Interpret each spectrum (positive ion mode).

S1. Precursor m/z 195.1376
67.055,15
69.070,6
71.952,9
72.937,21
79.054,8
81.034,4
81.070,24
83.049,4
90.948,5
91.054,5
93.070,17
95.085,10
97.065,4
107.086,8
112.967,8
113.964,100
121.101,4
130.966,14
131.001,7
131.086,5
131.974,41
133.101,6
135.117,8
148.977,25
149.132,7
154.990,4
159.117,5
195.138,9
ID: The ion is C12H19O2+. Much of the strong signal is not assigned to this ion. Elutes at 6.0 min.

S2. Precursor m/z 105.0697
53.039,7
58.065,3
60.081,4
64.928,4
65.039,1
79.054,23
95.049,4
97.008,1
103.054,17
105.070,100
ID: The ion is C8H9+. Elutes at 6.0 min.

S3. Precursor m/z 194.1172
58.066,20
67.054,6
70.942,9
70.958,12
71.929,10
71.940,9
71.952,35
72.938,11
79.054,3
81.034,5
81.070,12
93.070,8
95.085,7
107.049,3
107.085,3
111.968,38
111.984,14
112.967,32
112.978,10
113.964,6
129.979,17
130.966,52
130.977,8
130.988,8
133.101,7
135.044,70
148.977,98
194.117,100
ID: The ion is C11H16NO2+. Much of the strong signal is not assigned to this ion. Elutes at 5.9 min.

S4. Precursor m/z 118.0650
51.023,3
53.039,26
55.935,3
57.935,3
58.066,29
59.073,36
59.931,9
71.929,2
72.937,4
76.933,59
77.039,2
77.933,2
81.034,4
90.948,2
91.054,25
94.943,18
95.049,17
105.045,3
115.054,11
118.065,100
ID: The ion is C8H8N+. Elutes at 6.0 min.

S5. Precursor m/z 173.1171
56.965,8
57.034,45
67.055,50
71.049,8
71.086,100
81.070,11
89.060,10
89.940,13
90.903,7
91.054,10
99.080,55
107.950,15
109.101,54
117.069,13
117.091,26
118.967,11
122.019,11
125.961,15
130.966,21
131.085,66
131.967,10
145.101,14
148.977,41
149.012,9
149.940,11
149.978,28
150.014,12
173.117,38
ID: Ion formula probably C9H17O3+. Elutes at 6.0 min.
Fragment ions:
173.117 precursor
117.091 C6H13O2+ (loss of C3H4O)
109.101 C8H13+ (loss of CH2O2 + H2O)
99.080 C6H11O+ (loss of C3H6O2)
91.054 C7H7+ (loss of C2H10O3)
89.060 C4H9O2+ (loss of C5H8O)
81.070 C6H9+ (loss of C3H8O3)
71.086 C5H11+
71.049 C4H7O+
67.055 C5H7+
57.034 C3H5O+

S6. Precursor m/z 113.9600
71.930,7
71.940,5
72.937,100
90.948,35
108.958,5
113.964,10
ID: Reads as inorganic or metal-containing ion. Elutes at 6.0 min.

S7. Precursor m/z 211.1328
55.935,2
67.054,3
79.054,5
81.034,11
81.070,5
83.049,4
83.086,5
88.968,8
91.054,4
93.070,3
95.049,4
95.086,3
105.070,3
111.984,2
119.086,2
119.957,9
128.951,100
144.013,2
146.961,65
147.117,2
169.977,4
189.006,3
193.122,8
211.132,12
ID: Ion C12H19O3+, likely [M+H]+ of C12H18O3; structure open. Much of the strong signal is not assigned to this ion. Elutes at 5.9 min.

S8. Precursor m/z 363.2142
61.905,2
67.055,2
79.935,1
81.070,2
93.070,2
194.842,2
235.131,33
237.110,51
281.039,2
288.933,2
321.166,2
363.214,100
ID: Ion C19H32NaO5+, likely [M+Na]+ of C19H32O5; structure open. Elutes at 6.0 min.
Fragment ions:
363.214 precursor
237.110 C11H18NaO4+
235.131 C12H20NaO3+
67.055 C5H7+

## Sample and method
Organism or sample type: Mus musculus
MS platform: Q Exactive
Study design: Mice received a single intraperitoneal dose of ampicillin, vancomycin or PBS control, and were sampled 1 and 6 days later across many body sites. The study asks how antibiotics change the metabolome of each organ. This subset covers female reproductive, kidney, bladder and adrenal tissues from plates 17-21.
This injection: material: ovary; sex: female; method: C18 reverse phase, positive ESI, Q Exactive; extract: methanol-water (1:1)
Data set: ABX 3D Mouse Plates 17-21
Keywords: Antibiotics, mouse models
